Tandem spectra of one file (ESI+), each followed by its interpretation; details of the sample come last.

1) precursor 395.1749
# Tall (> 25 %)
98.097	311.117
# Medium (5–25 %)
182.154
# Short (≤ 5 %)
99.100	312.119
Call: Low-mass fragments fit 98.097 C6H12N+. Eluted at 5.1 min.

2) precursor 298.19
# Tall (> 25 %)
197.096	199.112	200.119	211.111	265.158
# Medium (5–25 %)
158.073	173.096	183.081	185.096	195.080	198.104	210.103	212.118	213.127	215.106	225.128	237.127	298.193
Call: Likely calcium adduct ion: CaC12H31N2O2Na+. Estimated probability 0.56. Eluted at 5.1 min.

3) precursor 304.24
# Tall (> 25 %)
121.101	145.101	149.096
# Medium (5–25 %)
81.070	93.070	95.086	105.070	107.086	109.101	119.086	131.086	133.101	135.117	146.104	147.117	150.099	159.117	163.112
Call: Low-mass fragments fit 163.112 C11H15O+, 159.117 C12H15+, 149.096 C10H13O+, 147.117 C11H15+, 145.101 C11H13+, 131.086 C10H11+, 119.086 C9H11+, 109.101 C8H13+, 107.086 C8H11+, 105.070 C8H9+, 95.086 C7H11+, 93.070 C7H9+, 81.070 C6H9+. Eluted at 5.1 min.

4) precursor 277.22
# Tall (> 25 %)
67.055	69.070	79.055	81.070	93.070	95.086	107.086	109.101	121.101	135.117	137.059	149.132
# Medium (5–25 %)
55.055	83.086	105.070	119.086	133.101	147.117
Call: Low-mass fragments fit 69.070 C5H9+, 67.055 C5H7+. Eluted at 5.1 min.

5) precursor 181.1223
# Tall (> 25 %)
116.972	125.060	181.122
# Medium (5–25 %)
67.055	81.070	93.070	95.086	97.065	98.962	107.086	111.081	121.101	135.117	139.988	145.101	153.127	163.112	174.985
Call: Low-mass fragments fit 163.112 C11H15O+, 125.060 C7H9O2+, 111.081 C7H11O+, 107.086 C8H11+, 97.065 C6H9O+, 95.086 C7H11+, 93.070 C7H9+, 81.070 C6H9+, 67.055 C5H7+. Eluted at 5.1 min.

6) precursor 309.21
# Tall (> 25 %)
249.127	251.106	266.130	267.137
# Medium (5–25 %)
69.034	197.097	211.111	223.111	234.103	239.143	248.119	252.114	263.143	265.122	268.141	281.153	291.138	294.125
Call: Low-mass fragments fit 69.034 C4H5O+. Eluted at 5.1 min.

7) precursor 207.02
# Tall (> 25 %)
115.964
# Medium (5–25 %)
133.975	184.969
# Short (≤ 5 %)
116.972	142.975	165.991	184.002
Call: Likely inorganic or metal-containing ion. Estimated probability 0.80. Eluted at 5.1 min.

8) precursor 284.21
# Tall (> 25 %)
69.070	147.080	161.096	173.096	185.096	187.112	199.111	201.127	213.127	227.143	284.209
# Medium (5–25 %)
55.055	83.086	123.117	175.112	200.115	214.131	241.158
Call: Low-mass fragments fit 123.117 C9H15+, 83.086 C6H11+, 69.070 C5H9+, 55.055 C4H7+. Eluted at 5.2 min.

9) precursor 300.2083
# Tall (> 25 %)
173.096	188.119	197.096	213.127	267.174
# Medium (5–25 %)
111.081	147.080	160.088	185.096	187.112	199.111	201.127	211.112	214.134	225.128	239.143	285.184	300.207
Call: Likely calcium adduct ion: CaC14H32N2O2+. Estimated probability 0.53. Eluted at 5.2 min.

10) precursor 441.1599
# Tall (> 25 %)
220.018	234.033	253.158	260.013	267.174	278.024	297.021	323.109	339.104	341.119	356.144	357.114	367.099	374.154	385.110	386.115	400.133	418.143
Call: Unassigned. Eluted at 5.2 min.

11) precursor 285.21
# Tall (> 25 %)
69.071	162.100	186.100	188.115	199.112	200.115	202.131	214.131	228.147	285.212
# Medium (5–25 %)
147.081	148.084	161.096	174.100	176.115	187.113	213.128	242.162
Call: Low-mass fragments fit 69.071 C5H9+. Eluted at 5.2 min.

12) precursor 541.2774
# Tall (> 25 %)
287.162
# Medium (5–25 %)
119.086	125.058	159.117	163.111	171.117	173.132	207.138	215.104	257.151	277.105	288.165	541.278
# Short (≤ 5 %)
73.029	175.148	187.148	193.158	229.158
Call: Low-mass fragments fit 173.132 C13H17+, 171.117 C13H15+, 159.117 C12H15+, 119.086 C9H11+. Eluted at 5.2 min.

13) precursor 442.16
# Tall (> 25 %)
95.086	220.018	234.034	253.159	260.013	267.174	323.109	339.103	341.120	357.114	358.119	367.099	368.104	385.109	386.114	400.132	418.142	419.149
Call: Low-mass fragments fit 95.086 C7H11+. Eluted at 5.2 min.

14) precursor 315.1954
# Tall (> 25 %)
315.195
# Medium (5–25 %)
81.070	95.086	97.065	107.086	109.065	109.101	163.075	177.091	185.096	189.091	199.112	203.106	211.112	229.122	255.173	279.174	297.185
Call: Low-mass fragments fit 109.101 C8H13+, 109.065 C7H9O+, 107.086 C8H11+, 97.065 C6H9O+, 95.086 C7H11+, 81.070 C6H9+. Eluted at 5.2 min.

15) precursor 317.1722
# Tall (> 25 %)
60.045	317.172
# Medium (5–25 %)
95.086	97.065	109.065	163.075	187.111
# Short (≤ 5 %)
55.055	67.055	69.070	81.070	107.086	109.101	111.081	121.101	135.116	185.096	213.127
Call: Low-mass fragments fit 111.081 C7H11O+, 109.101 C8H13+, 109.065 C7H9O+, 107.086 C8H11+, 97.065 C6H9O+, 95.086 C7H11+, 81.070 C6H9+, 69.070 C5H9+, 60.045 C2H6NO+, 55.055 C4H7+. Eluted at 5.2 min.

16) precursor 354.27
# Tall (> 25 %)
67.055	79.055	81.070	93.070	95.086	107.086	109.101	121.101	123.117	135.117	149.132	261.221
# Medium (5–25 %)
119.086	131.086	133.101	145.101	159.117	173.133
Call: Low-mass fragments fit 149.132 C11H17+, 145.101 C11H13+, 131.086 C10H11+, 123.117 C9H15+, 119.086 C9H11+, 109.101 C8H13+, 107.086 C8H11+, 95.086 C7H11+, 93.070 C7H9+, 81.070 C6H9+, 79.055 C6H7+, 67.055 C5H7+. Eluted at 5.2 min.

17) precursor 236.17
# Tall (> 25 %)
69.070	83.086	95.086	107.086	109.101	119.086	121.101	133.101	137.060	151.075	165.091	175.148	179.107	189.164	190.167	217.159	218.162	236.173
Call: No annotation. Eluted at 5.2 min.

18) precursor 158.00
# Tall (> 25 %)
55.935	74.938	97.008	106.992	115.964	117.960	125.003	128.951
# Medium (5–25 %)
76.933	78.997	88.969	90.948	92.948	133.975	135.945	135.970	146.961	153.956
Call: Likely inorganic or metal-containing ion. A better scan would help confirm this. Estimated probability 0.78. Eluted at 5.3 min.

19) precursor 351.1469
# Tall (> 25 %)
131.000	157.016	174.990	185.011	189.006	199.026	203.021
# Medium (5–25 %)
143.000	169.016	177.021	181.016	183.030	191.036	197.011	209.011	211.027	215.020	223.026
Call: Unassigned. Eluted at 5.3 min.

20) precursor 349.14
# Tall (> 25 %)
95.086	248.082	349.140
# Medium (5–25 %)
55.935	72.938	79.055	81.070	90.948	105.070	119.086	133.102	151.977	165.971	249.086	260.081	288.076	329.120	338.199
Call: Low-mass fragments fit 119.086 C9H11+, 105.070 C8H9+, 95.086 C7H11+, 81.070 C6H9+, 79.055 C6H7+. Eluted at 5.3 min.

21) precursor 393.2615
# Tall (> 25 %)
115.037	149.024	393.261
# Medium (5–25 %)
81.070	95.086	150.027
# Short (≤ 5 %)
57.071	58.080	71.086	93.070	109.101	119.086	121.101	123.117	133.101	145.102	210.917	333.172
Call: Low-mass fragments fit 145.102 C11H13+, 123.117 C9H15+, 119.086 C9H11+, 109.101 C8H13+, 95.086 C7H11+, 93.070 C7H9+, 81.070 C6H9+, 71.086 C5H11+, 57.071 C4H9+. Eluted at 5.3 min.

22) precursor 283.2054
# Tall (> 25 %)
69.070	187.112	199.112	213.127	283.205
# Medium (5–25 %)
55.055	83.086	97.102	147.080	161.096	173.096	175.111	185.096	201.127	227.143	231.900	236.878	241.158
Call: Low-mass fragments fit 97.102 C7H13+, 83.086 C6H11+, 69.070 C5H9+, 55.055 C4H7+. Eluted at 5.3 min.

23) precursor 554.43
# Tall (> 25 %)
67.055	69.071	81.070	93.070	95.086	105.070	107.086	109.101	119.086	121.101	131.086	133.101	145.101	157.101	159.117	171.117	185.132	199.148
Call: Low-mass fragments fit 171.117 C13H15+, 159.117 C12H15+, 157.101 C12H13+, 145.101 C11H13+, 131.086 C10H11+, 119.086 C9H11+, 109.101 C8H13+, 107.086 C8H11+, 105.070 C8H9+, 95.086 C7H11+, 93.070 C7H9+, 81.070 C6H9+, 69.071 C5H9+, 67.055 C5H7+. Eluted at 5.4 min.

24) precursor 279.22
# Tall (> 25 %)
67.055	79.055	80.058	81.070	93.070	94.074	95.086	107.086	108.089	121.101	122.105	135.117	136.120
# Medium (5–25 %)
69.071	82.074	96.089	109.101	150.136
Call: Low-mass fragments fit 79.055 C6H7+, 69.071 C5H9+, 67.055 C5H7+. Eluted at 5.4 min.

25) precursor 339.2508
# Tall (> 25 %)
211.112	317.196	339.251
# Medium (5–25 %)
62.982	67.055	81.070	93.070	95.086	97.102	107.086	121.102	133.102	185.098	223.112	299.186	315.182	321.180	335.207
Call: Low-mass fragments fit 107.086 C8H11+, 97.102 C7H13+, 95.086 C7H11+, 93.070 C7H9+, 81.070 C6H9+, 67.055 C5H7+. Eluted at 5.4 min.

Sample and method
Source: Euphorbiaceae
Mass spectrometer: Q-Exactive Plus
Preparation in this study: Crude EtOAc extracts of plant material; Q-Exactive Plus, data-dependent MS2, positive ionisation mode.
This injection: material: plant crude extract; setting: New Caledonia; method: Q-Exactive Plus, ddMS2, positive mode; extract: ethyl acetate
Project: New Caledonian Euphorbiaceae part1
